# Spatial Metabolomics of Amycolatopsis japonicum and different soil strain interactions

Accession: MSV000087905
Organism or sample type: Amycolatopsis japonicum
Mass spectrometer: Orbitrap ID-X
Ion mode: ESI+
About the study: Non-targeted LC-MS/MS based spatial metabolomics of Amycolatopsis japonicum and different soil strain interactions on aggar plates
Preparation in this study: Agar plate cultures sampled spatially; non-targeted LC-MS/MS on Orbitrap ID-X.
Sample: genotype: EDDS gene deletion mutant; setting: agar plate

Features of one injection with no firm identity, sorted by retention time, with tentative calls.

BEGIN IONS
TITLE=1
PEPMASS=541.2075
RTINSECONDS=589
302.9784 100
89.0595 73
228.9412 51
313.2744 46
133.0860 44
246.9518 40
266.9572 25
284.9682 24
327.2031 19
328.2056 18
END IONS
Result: By mass alone: 133.0860 C6H13O3+, 89.0595 C4H9O2+. Candidate ion formulas, none certain: C23H39KN2O8P+, score 0.11. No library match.

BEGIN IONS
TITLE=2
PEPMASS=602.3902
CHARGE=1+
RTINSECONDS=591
167.1067 100 C10H15O2+
181.1223 99 C11H17O2+
185.1173 52 C10H17O3+
199.1327 44 C11H19O3+
125.0960 41 C8H13O+
143.0703 34 C7H11O3+
121.1011 32 C9H13+
111.0803 26 C7H11O+
383.2433 23 C21H35O6+
93.0698 21 C7H9+
END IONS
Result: Tentatively CCC(O)CC1CCC(C(C)C(=O)OC(C)CC2CCC(C(C)C(=O)OC(C)CC3CCC(C(C)C(=O)O)O3)O2)O1 or a related isomer (C31H52O10, [M+NH4]+). Likely class: Carboxylic acids and derivatives.
Possible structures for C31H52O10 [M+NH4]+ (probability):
0.21 CCC(O)CC1CCC(C(C)C(=O)OC(C)CC2CCC(C(C)C(=O)OC(C)CC3CCC(C(C)C(=O)O)O3)O2)O1
0.79 other

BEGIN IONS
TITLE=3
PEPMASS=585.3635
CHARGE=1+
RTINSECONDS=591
167.1065 100 C10H15O2+
181.1221 86 C11H17O2+
185.1170 47 C10H17O3+
125.0958 41 C8H13O+
121.1010 39 C9H13+
143.0701 36 C7H11O3+
89.0595 35 C4H9O2+
111.0803 31 C7H11O+
93.0697 29 C7H9+
199.1324 28 C11H19O3+
END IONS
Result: Tentatively CCC(O)CC1CCC(C(C)C(=O)OC(C)CC2CCC(C(C)C(=O)OC(C)CC3CCC(C(C)C(=O)O)O3)O2)O1 or a related isomer (C31H52O10, [M+H]+). Likely class: Carboxylic acids and derivatives.
Possible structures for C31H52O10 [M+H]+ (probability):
0.32 CCC(O)CC1CCC(C(C)C(=O)OC(C)CC2CCC(C(C)C(=O)OC(C)CC3CCC(C(C)C(=O)O)O3)O2)O1
0.68 other

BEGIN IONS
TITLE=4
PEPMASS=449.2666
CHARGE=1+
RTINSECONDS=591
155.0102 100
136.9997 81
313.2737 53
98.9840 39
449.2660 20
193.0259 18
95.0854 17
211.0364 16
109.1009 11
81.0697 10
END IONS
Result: By mass alone: 109.1009 C8H13+, 95.0854 C7H11+, 81.0697 C6H9+. Candidate ion formulas, none certain: C22H42O7P+, score 0.42. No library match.

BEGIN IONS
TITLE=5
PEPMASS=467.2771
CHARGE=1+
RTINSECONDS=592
313.2734 100 C19H37O3+ (C3H7O5P lost)
155.0102 55 C3H8O5P+
326.2767 20
95.0854 15 C7H11+
98.9840 13 H4O4P+
81.0698 9 C6H9+
109.1011 8 C8H13+
83.0854 7 C6H11+
71.0854 7 C5H11+
136.9997 6 C3H6O4P+
END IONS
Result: Best ion formula, uncertain: C22H44O8P+.

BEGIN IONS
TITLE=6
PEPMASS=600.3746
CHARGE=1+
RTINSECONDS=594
89.0600 100 C4H9O2+
133.0866 59 C6H13O3+
415.2573 34 C21H37NO7+•
177.1133 15
181.1235 14
167.1078 9
87.0443 7 C4H7O2+
371.2304 7
125.0967 6 C8H13O+
327.2044 6
END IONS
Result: Ion formula C31H54NO10+; adduct and structure open. A better scan would help confirm this.

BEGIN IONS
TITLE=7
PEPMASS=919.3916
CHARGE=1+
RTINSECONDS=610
357.0551 100
757.3379 77 C31H59NaO17P+ (C6H10O5 lost)
519.1088 23
176.9919 21 C3H7NaO5P+
603.3342 18
265.0078 14 C6H11NaO8P+
203.0519 11 C6H12NaO6+
195.0022 7 C3H9NaO6P+
919.3849 6 C37H69NaO22P+ precursor
283.0197 3
END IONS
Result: Best ion formula, uncertain: C37H69NaO22P+. Likely class: Glycerophospholipids.
Possible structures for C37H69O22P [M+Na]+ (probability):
0.25 LPIM2(16:0/0:0), CCCCCCCCCCCCCCCC(=O)OCC(O)COP(=O)(O)OC1C(OC2OC(CO)C(O)C(O)C2O)C(O)C(O)C(O)C1OC1OC(CO)C(O)C(O)C1O
0.75 other

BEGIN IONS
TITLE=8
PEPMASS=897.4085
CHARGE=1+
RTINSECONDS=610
335.0744 100
261.0371 46 C6H14O9P+
98.9840 35 H4O4P+
173.0211 29 C3H10O6P+
383.2795 7 C22H39O5+
109.0282 6 C6H5O2+
163.0601 5 C6H11O5+
401.2923 4
127.0386 4
END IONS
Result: Best ion formula, uncertain: C37H70O22P+.
Possible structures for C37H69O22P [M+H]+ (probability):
0.37 LPIM2(16:0/0:0), CCCCCCCCCCCCCCCC(=O)OCC(O)COP(=O)(O)OC1C(OC2OC(CO)C(O)C(O)C2O)C(O)C(O)C(O)C1OC1OC(CO)C(O)C(O)C1O
0.63 other

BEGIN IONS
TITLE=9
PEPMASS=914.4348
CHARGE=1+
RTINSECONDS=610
335.0734 100 C9H20O11P+
261.0364 32 C6H14O9P+
173.0206 22 C3H10O6P+
98.9837 20 H4O4P+
401.2898 7 C22H41O6+
383.2795 6 C22H39O5+
109.0279 6 C6H5O2+
163.0596 4
127.0385 2
243.0270 2
END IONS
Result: Best ion formula, uncertain: C37H73NO22P+.
Possible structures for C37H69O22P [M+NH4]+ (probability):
0.19 LPIM2(16:0/0:0), CCCCCCCCCCCCCCCC(=O)OCC(O)COP(=O)(O)OC1C(OC2OC(CO)C(O)C(O)C2O)C(O)C(O)C(O)C1OC1OC(CO)C(O)C(O)C1O
0.81 other

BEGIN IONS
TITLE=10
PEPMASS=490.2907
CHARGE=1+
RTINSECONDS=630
447.2480 100 C20H41NaO7P+ (C2H5N lost)
327.2892 66 C20H39O3+ (C2H7NNaO4P lost)
490.2902 29 C22H46NNaO7P+ precursor
195.0025 22 C3H9NaO6P+
429.2372 22 C20H39NaO6P+ (C2H7NO lost)
120.9659 22
145.9976 8 C2H6NNaO3P+
176.9922 8 C3H7NaO5P+
164.0080 6 C2H8NNaO4P+
367.2834 5
END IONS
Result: Tentatively the lipid LPE 17:0 (C22H46NO7P, [M+Na]+).

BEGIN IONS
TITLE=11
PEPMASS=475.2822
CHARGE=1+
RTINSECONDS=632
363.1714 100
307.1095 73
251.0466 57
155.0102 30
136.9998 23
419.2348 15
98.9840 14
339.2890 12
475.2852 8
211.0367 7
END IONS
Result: Candidate ion formulas, none certain: C24H44O7P+, score 0.31. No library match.

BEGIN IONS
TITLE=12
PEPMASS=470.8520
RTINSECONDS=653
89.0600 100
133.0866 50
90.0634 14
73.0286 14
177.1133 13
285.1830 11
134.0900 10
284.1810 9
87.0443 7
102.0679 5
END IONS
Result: By mass alone: 89.0600 C4H9O2+, 87.0443 C4H7O2+, 73.0286 C3H5O2+. No formula scored well. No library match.

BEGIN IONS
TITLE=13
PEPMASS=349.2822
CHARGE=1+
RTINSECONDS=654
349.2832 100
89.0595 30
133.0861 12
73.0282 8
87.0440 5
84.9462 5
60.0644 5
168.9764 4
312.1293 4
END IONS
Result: By mass alone: 133.0861 C6H13O3+, 89.0595 C4H9O2+, 87.0440 C4H7O2+, 73.0282 C3H5O2+. No formula scored well. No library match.

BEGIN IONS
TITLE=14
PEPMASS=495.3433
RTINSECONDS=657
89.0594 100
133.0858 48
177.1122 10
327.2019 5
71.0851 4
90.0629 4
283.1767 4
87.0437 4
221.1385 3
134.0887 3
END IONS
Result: By mass alone: 133.0858 C6H13O3+, 89.0594 C4H9O2+. No formula scored well. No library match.

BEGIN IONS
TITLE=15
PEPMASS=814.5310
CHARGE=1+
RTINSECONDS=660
181.1220 100 C11H17O2+
199.1323 62 C11H19O3+
125.0956 41 C8H13O+
182.1254 38
167.1064 32 C10H15O2+
200.1355 22
383.2430 21 C21H35O6+
143.0698 20 C7H11O3+
384.2463 17
185.1170 17 C10H17O3+
END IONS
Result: Tentatively CCC(O)CC1CCC(C(C)C(=O)OC(CC)CC2CCC(C(C)C(=O)OC(C)CC3CCC(C(C)C(=O)OC(CC)CC4CCC(C(C)C(=O)O)O4)O3)O2)O1 or a related isomer (C43H72O13, [M+NH4]+). Likely class: Carboxylic acids and derivatives.

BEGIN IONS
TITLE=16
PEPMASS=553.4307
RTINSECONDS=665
89.0594 100 C4H9O2+
133.0857 55 C6H13O3+
177.1122 11 C8H17O4+
371.2281 11 C16H35O9+ (C13H26 lost)
327.2017 7 C14H31O8+
87.0438 5 C4H7O2+
328.2062 2
283.1753 2
END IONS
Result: Ion C29H61O9+, likely [M+H]+ of C29H60O9; structure open.
Possible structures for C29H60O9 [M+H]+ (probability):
0.14 CCCCCCCCCCCC(C)OCCOCCOCCOCCOCCOCCOCCOCCO
0.11 CCCCCCCCCCCCCOCCOCCOCCOCCOCCOCCOCCOCCO
0.75 other

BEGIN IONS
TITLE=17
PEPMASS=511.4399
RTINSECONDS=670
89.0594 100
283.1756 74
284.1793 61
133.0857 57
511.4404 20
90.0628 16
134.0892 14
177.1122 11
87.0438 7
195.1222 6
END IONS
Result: Ion C27H60NO7+, likely [M+NH4]+ of C27H56O7; structure open. The selected precursor is its M+1 isotope peak.

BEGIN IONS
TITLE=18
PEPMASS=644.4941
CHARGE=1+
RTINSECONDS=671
89.0595 100 C4H9O2+
133.0858 59 C6H13O3+
460.2833 18
90.0629 15
134.0892 13
177.1122 12 C8H17O4+
459.2799 11 C20H43O11+ (C12H27N lost)
87.0438 8 C4H7O2+
178.1156 4
221.1387 3
END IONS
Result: Ion C32H70NO11+, likely [M+NH4]+ of C32H66O11; structure open. Likely class: Organooxygen compounds.
Possible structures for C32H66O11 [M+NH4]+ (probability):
0.37 CCCCCCCCCCCCOCCOCCOCCOCCOCCOCCOCCOCCOCCOCCO
0.06 CC(C)CC(C)CC(CC(C)C)OCCOCCOCCOCCOCCOCCOCCOCCOCCOCCO
0.04 CCCCCCCCCCC(C)OCCOCCOCCOCCOCCOCCOCCOCCOCCOCCO (in silico)
0.53 other

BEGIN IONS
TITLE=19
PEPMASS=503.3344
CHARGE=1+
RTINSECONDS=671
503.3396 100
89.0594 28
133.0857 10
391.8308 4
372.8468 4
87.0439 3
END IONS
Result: By mass alone: 133.0857 C6H13O3+, 89.0594 C4H9O2+, 87.0439 C4H7O2+. Candidate ion formulas, none certain: C28H48NaO6+, score 0.14. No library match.

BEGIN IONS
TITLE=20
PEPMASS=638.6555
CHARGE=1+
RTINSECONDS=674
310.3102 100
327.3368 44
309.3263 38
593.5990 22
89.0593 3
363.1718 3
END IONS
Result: Candidate ion formulas, none certain: C40H84N3O2+, score 0.37. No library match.

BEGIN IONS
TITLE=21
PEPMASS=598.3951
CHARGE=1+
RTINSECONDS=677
181.1224 100 C11H17O2+
199.1327 48 C11H19O3+
167.1067 47 C10H15O2+
125.0959 35 C8H13O+
383.2430 25 C21H35O6+
185.1173 22 C10H17O3+
143.0703 19 C7H11O3+
121.1011 18 C9H13+
89.0595 13
81.0697 13 C6H9+
END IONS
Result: Likely ADC toxin 1, CCC1CC2CCC(O2)C(C)C(=O)OC(CC)CC2CCC(O2)C(C)C(=O)OC(C)CC2CCC(O2)C(C)C(=O)O1 (C32H52O9, [M+NH4]+). Likely class: Macrolides and analogues.
Possible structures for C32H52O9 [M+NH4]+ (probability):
0.76 ADC toxin 1, CCC1CC2CCC(O2)C(C)C(=O)OC(CC)CC2CCC(O2)C(C)C(=O)OC(C)CC2CCC(O2)C(C)C(=O)O1
0.24 other

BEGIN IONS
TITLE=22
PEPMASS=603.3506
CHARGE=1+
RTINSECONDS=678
603.3525 100 C32H52NaO9+ precursor
89.0594 54
405.2257 52
419.2405 30
221.1149 29 C11H18NaO3+
133.0858 26
207.0994 15 C10H16NaO3+
134.0891 11
90.0628 9
407.1880 8
END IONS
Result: Tentatively ADC toxin 1, CCC1CC2CCC(O2)C(C)C(=O)OC(CC)CC2CCC(O2)C(C)C(=O)OC(C)CC2CCC(O2)C(C)C(=O)O1 (C32H52O9, [M+Na]+). Likely class: Macrolides and analogues.
Possible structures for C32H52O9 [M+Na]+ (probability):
0.65 ADC toxin 1, CCC1CC2CCC(O2)C(C)C(=O)OC(CC)CC2CCC(O2)C(C)C(=O)OC(C)CC2CCC(O2)C(C)C(=O)O1
0.35 other

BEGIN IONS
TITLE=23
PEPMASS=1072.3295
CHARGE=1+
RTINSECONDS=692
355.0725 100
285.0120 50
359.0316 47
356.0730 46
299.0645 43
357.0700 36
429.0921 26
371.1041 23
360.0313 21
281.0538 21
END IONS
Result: No formula scored well. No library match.

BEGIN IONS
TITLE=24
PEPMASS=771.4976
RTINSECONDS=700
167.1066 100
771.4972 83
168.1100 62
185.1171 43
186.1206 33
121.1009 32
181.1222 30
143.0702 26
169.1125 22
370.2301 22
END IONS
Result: By mass alone: 167.1066 C10H15O2+, 143.0702 C7H11O3+, 121.1009 C9H13+. No formula scored well. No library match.

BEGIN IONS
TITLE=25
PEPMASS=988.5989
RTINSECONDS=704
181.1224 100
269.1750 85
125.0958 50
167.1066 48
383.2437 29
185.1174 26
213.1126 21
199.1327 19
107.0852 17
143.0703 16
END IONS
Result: By mass alone: 167.1066 C10H15O2+, 143.0703 C7H11O3+, 125.0958 C8H13O+, 107.0852 C8H11+. No formula scored well. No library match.

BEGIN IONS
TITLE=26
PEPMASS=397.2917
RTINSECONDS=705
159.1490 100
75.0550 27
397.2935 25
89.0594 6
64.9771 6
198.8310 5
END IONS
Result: By mass alone: 159.1490 C8H19N2O+, 89.0594 C4H9O2+, 75.0550 C2H7N2O+. No formula scored well. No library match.

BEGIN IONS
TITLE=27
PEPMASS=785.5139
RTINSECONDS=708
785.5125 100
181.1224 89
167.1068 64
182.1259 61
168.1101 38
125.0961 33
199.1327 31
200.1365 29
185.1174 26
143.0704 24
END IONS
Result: By mass alone: 167.1068 C10H15O2+, 143.0704 C7H11O3+, 125.0961 C8H13O+. No formula scored well. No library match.

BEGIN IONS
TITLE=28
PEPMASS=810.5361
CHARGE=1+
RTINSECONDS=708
181.1222 100 C11H17O2+
199.1326 47 C11H19O3+
810.5348 41 C44H76NO12+ precursor
125.0959 32 C8H13O+
397.2591 14 C22H37O6+
107.0854 10 C8H11+
143.0703 8 C7H11O3+
135.1167 6 C10H15+
163.1116 5 C11H15O+
97.1010 5 C7H13+
END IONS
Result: Tentatively CCC1CC2CCC(O2)C(C)C(=O)OC(C(C)C)CC2CCC(O2)C(C)C(=O)OC(CC)CC2CCC(O2)C(C)C(=O)OC(C)CC2CCC(O2)C(C)C(=O)O1 or a related isomer (C44H72O12, [M+NH4]+).
Possible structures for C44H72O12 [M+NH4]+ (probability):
0.30 Tetranactin, CCC1CC2CCC(O2)C(C)C(=O)OC(CC)CC2CCC(O2)C(C)C(=O)OC(CC)CC2CCC(O2)C(C)C(=O)OC(CC)CC2CCC(O2)C(C)C(=O)O1
0.15 CCC1CC2CCC(O2)C(C)C(=O)OC(C(C)C)CC2CCC(O2)C(C)C(=O)OC(CC)CC2CCC(O2)C(C)C(=O)OC(C)CC2CCC(O2)C(C)C(=O)O1
0.10 CCC1CC2CCC(O2)C(C)C(=O)OC(C)CC2CCC(O2)C(C)C(=O)OC(C(C)C)CC2CCC(O2)C(C)C(=O)OC(CC)CC2CCC(O2)C(C)C(=O)O1
0.45 other

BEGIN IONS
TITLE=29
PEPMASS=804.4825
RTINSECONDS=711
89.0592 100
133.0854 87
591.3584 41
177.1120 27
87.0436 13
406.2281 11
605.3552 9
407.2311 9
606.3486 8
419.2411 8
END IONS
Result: By mass alone: 133.0854 C6H13O3+, 89.0592 C4H9O2+, 87.0436 C4H7O2+. No formula scored well. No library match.

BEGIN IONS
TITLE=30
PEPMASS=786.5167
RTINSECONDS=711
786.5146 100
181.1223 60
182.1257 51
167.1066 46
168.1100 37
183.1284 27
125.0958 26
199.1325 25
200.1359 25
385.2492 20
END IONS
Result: By mass alone: 167.1066 C10H15O2+, 125.0958 C8H13O+. No formula scored well. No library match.

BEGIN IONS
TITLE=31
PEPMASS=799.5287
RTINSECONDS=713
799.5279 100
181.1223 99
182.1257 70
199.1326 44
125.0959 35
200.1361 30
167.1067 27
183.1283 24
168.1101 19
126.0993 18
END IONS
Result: By mass alone: 167.1067 C10H15O2+, 125.0959 C8H13O+. No formula scored well. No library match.

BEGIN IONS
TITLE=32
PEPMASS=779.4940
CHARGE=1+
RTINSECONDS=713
181.1224 100 C11H17O2+
199.1328 42 C11H19O3+
125.0960 40 C8H13O+
167.1068 30 C10H15O2+
143.0704 14 C7H11O3+
185.1174 12 C10H17O3+
383.2433 12 C21H35O6+
107.0854 11 C8H11+
121.1012 10 C9H13+
125.0597 7 C7H9O2+
END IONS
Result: Tentatively CCC1CC2CCC(O2)C(C)C(=O)OC(C)CC2CCC(O2)C(C)C(=O)OC(C(C)C)CC2CCC(O2)C(C)C(=O)OC(C)CC2CCC(O2)C(C)C(=O)O1 or a related isomer (C43H70O12, [M+H]+). Likely class: Macrolides and analogues.
Possible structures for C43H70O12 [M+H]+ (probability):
0.30 Trinactin, CCC1CC2CCC(O2)C(C)C(=O)OC(CC)CC2CCC(O2)C(C)C(=O)OC(CC)CC2CCC(O2)C(C)C(=O)OC(C)CC2CCC(O2)C(C)C(=O)O1
0.30 CCC1CC2CCC(O2)C(C)C(=O)OC(C)CC2CCC(O2)C(C)C(=O)OC(C(C)C)CC2CCC(O2)C(C)C(=O)OC(C)CC2CCC(O2)C(C)C(=O)O1
0.40 other

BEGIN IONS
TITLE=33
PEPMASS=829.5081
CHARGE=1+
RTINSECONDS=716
829.5067 100 C45H74NaO12+ precursor
433.2560 18 C23H38NaO6+
419.2406 18
631.3813 14
221.1145 8 C11H18NaO3+
617.3657 7
235.1306 4 C12H20NaO3+
815.3682 1
637.3055 1
296.3228 1
END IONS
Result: Tentatively CCC1CC2CCC(O2)C(C)C(=O)OC(C)CC2CCC(O2)C(C)C(=O)OC(C(C)C)CC2CCC(O2)C(C)C(=O)OC(C(C)C)CC2CCC(O2)C(C)C(=O)O1 or a related isomer (C45H74O12, [M+Na]+).
Possible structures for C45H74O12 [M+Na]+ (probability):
0.21 CCC1CC2CCC(O2)C(C)C(=O)OC(C)CC2CCC(O2)C(C)C(=O)OC(C(C)C)CC2CCC(O2)C(C)C(=O)OC(C(C)C)CC2CCC(O2)C(C)C(=O)O1
0.12 CCC1CC2CCC(O2)C(C)C(=O)OC(C(C)C)CC2CCC(O2)C(C)C(=O)OC(C(C)C)CC2CCC(O2)C(C)C(=O)OC(C)CC2CCC(O2)C(C)C(=O)O1
0.06 CCC1CC2CCC(O2)C(C)C(=O)OC(CC)CC2CCC(O2)C(C)C(=O)OC(C(C)C)CC2CCC(O2)C(C)C(=O)OC(CC)CC2CCC(O2)C(C)C(=O)O1 (in silico)
0.61 other

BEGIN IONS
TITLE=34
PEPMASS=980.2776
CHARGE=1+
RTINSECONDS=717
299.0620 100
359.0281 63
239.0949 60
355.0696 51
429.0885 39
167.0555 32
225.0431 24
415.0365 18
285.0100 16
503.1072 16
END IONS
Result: Reads as siloxane background ion.
